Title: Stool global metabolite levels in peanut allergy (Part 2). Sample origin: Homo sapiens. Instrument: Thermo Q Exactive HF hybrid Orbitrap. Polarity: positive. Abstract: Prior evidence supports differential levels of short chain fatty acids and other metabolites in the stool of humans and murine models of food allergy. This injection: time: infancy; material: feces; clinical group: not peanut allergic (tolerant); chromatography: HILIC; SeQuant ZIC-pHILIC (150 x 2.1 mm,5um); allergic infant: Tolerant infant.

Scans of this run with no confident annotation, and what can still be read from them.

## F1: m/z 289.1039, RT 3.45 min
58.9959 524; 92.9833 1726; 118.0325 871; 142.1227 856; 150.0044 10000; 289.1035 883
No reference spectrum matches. Tentative formulas, best first: C12H21N2O2S2+ 0.81; C11H17N2O7+ 0.17. The first would be C12H20N2O2S2 as [M+H]+. Assuming C12H21N2O2S2+: main product ions: 150.0044 C4H8NOS2+, 142.1227 C8H16NO+, 118.0325 C4H8NOS+, 92.9833 C2H5S2+, 58.9959 C2H3S+.

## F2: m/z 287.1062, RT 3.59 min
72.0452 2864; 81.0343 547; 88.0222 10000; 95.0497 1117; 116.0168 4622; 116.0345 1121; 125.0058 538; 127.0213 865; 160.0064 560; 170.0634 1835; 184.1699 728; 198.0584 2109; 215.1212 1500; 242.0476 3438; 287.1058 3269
Likely formula C12H18N2O4S ([M+H]+, ion C12H19N2O4S+).
Structure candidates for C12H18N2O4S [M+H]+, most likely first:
  CN(C)Cc1ccc(CSCCNC(=O)C(=O)O)o1 (in silico) 0.22
  not listed 0.78
Peak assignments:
  287.1058: precursor
  242.0476: C10H12NO4S+ (C2H7N lost)
  215.1212: C10H19N2OS+ (C2O3 lost)
  198.0584: C9H12NO2S+ (C3H7NO2 lost)
  170.0634: C8H12NOS+
  160.0064: C5H6NO3S+
  127.0213: C6H7OS+
  125.0058: C6H5OS+
  116.0345: C4H6NO3+
  116.0168: C4H6NOS+
  95.0497: C6H7O+
  88.0222: C3H6NS+
  81.0343: C5H5O+
  72.0452: C3H6NO+

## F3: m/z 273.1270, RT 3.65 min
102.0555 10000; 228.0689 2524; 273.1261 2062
Tentative composition C12H21N2O3S+.
Peak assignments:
  273.1261: precursor
  228.0689: C10H14NO3S+ (C2H7N lost)
  102.0555: C4H8NO2+

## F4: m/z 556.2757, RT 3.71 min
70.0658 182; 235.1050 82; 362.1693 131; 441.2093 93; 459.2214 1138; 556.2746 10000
Likely formula C26H39N5O7 ([M+Na]+, ion C26H39N5NaO7+). Another ion of the same compound would help confirm this.
Peak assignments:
  556.2746: precursor
  459.2214: C21H32N4NaO6+ (C5H7NO lost)
  70.0658: C4H8N+

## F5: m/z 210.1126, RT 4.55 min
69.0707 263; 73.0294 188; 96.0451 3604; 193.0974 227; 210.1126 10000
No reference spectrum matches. Tentative formulas, best first: C11H16NO3+ 0.62. The first would be C11H15NO3 as [M+H]+. Assuming C11H16NO3+: assigned ions: 96.0451 C5H6NO+, 73.0294 C3H5O2+, 69.0707 C5H9+.

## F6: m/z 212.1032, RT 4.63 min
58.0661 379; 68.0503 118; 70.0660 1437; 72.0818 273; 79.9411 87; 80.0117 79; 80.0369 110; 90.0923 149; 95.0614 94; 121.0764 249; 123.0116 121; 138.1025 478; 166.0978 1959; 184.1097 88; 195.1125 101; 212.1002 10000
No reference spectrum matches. Tentative formulas, best first: C9H14N3O3+ 0.95. The first would be C9H13N3O3 as [M+H]+. Assuming C9H14N3O3+: fragments: 166.0978 C8H12N3O+, 138.1025 C7H12N3+, 121.0764 C7H9N2+, 95.0614 C5H7N2+, 72.0818 C4H10N+, 70.0660 C4H8N+, 68.0503 C4H6N+, 58.0661 C3H8N+. Mass differences fit CH2O2 to 166.0978, C2H2O3 to 138.1025.

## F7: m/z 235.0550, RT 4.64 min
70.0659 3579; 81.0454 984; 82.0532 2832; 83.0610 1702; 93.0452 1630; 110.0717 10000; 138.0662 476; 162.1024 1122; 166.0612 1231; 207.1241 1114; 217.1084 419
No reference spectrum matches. Formula: undetermined. Small ions: 93.0452 C5H5N2+, 83.0610 C4H7N2+, 81.0454 C4H5N2+, 70.0659 C4H8N+. The spectrum may be mixed.

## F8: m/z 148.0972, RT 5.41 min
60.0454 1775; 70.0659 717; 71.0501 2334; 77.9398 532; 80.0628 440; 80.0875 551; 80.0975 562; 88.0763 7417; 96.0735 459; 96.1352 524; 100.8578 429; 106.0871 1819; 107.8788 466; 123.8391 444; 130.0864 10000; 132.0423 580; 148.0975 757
The ion is C6H14NO3+. A better scan would help confirm this.
Peak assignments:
  148.0975: precursor
  130.0864: C6H12NO2+ (H2O lost)
  106.0871: C4H12NO2+ (C2H2O lost)
  88.0763: C4H10NO+ (C2H4O2 lost)
  71.0501: C4H7O+ (C2H7NO2 lost)
  70.0659: C4H8N+ (C2H6O3 lost)
  60.0454: C2H6NO+ (C4H8O2 lost)

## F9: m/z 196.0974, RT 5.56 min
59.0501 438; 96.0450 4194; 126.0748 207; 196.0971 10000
The ion is C10H14NO3+. A better scan would help confirm this.
Peak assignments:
  196.0971: precursor
  96.0450: C5H6NO+
  59.0501: C3H7O+

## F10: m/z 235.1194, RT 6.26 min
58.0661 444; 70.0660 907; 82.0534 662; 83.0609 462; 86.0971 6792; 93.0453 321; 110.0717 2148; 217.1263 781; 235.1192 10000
[M+H]+ of C11H14N4O2; probably Cyclo(his-pro), O=C1C(Cc2cnc[nH]2)N=C(O)C2CCCN12 or a near isomer. Likely class: Carboxylic acids and derivatives. The spectrum may be mixed.
Structure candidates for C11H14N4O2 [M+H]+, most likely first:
  Cyclo(his-pro), O=C1C(Cc2cnc[nH]2)N=C(O)C2CCCN12 0.41
  O=C1NC(Cc2ncc[nH]2)C(=O)N2CCCC12 0.04
  not listed 0.55
Peak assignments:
  235.1192: precursor
  110.0717: C5H8N3+
  93.0453: C5H5N2+
  86.0971: C5H12N+
  83.0609: C4H7N2+
  70.0660: C4H8N+
  58.0661: C3H8N+

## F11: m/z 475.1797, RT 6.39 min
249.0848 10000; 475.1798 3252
Tentative composition C20H28N4NaO8+. Another ion of the same compound would help confirm this.
Peak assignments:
  475.1798: precursor
  249.0848: C10H14N2NaO4+

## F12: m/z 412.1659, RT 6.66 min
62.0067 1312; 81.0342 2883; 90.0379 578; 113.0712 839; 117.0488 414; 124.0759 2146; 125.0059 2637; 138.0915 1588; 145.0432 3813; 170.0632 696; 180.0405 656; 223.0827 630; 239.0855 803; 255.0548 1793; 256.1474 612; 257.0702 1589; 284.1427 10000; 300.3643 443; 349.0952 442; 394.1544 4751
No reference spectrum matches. Tentative formulas, best first: C17H26N5O5S+ 0.30. Small ions: 124.0759 C7H10NO+, 113.0712 C5H9N2O+, 81.0342 C5H5O+.

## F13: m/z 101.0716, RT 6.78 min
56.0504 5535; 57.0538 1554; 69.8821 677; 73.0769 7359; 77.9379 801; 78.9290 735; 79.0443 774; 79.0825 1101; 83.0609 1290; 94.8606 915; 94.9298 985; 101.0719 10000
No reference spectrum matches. Formula: undetermined. Mass differences fit H2O to 83.0609, CO to 73.0769, CH3NO to 56.0504. Small ions: 83.0609 C4H7N2+, 73.0769 C3H9N2+, 56.0504 C3H6N+.

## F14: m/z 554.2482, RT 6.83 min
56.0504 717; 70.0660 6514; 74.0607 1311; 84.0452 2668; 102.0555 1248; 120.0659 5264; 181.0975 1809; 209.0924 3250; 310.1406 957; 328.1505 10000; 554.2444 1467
Likely formula C24H35N5O10 ([M+H]+, ion C24H36N5O10+). Likely class: Polypeptides. The spectrum may be mixed.
Structure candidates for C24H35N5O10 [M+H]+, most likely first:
  CC(O)C(NC(=O)C(CCC(=O)O)NC(=O)C1CCCN1C(=O)C1CCC(=O)N1)C(=O)N1CCCC1C(=O)O (in silico) 0.11
  not listed 0.89
Peak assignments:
  554.2444: precursor
  328.1505: C14H22N3O6+
  310.1406: C14H20N3O5+
  209.0924: C10H13N2O3+
  181.0975: C9H13N2O2+
  120.0659: C4H10NO3+
  102.0555: C4H8NO2+
  84.0452: C4H6NO+
  74.0607: C3H8NO+
  70.0660: C4H8N+
  56.0504: C3H6N+

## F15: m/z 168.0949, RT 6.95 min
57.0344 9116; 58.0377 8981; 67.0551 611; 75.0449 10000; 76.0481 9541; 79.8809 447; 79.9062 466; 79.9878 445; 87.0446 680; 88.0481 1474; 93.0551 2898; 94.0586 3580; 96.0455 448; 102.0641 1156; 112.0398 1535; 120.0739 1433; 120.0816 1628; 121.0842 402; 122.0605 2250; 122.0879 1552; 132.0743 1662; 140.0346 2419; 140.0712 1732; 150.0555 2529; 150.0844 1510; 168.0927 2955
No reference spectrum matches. Formula: undetermined. Mass differences fit H2O to 150.0844, 2 H2O to 132.0743.

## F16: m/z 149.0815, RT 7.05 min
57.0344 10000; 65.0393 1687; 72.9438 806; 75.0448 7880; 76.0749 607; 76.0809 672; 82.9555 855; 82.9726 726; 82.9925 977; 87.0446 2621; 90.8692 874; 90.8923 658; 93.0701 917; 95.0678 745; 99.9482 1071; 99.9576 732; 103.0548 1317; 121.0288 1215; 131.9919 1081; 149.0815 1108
Tentative composition C6H13O4+.
Peak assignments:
  149.0815: precursor
  87.0446: C4H7O2+ (C2H6O2 lost)
  75.0448: C3H7O2+ (C3H6O2 lost)
  65.0393: C5H5+ (CH8O4 lost)
  57.0344: C3H5O+ (C3H8O3 lost)

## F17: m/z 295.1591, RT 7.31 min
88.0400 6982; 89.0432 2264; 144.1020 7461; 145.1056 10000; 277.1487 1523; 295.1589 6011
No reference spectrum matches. Formula: undetermined. Mass differences fit H2O to 277.1487. Small ions: 88.0400 C3H6NO2+.

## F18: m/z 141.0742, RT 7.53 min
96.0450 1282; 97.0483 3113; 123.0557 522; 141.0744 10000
The ion is C7H10NO2+. What was isolated is the M+1 isotope of that ion.

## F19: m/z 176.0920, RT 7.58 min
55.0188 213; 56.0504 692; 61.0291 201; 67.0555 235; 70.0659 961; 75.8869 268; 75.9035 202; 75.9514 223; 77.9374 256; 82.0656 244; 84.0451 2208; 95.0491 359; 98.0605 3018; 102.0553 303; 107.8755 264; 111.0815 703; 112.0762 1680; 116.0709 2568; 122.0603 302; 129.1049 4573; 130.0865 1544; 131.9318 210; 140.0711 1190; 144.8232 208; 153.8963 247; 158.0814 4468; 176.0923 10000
Likely formula C7H13NO4 ([M+H]+, ion C7H14NO4+). Likely class: Carboxylic acids and derivatives.
Peak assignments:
  176.0923: precursor
  158.0814: C7H12NO3+ (H2O lost)
  140.0711: C7H10NO2+ (2 H2O lost)
  130.0865: C6H12NO2+ (CH2O2 lost)
  122.0603: C7H8NO+ (3 H2O lost)
  116.0709: C5H10NO2+ (C2H4O2 lost)
  112.0762: C6H10NO+ (CH2O2 + H2O lost)
  102.0553: C4H8NO2+ (C3H6O2 lost)
  98.0605: C5H8NO+ (C2H6O3 lost)
  95.0491: C6H7O+ (CH7NO3 lost)
  84.0451: C4H6NO+ (C3H8O3 lost)
  82.0656: C5H8N+ (C2H6O4 lost)
  70.0659: C4H8N+
  61.0291: C2H5O2+
  56.0504: C3H6N+
  55.0188: C3H3O+
